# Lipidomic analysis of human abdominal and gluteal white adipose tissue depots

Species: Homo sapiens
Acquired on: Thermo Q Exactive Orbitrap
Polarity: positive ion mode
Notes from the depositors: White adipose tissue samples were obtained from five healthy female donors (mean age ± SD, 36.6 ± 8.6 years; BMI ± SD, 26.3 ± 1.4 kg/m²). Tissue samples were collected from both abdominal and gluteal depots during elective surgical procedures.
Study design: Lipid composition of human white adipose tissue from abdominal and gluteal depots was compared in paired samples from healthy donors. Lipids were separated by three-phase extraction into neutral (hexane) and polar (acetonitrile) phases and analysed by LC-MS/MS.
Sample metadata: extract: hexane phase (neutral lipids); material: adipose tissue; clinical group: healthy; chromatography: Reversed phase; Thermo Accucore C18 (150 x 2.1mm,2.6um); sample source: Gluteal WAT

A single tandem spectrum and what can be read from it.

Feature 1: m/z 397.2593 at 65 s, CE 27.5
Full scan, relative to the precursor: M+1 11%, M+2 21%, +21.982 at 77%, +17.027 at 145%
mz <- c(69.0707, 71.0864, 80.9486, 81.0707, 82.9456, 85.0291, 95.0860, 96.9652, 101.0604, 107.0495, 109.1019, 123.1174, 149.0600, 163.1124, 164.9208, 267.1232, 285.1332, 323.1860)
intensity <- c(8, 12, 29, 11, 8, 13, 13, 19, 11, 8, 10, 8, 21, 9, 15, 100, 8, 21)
ann <- c("C5H9+", "C5H11+", NA, "C6H9+", NA, "C4H5O2+", "C7H11+", NA, "C5H9O2+", "C7H7O+", "C8H13+", NA, "C9H9O2+", "C11H15O+", NA, "C14H19O5+", NA, "C18H27O5+")
Result: Ion formula probably C22H37O6+.
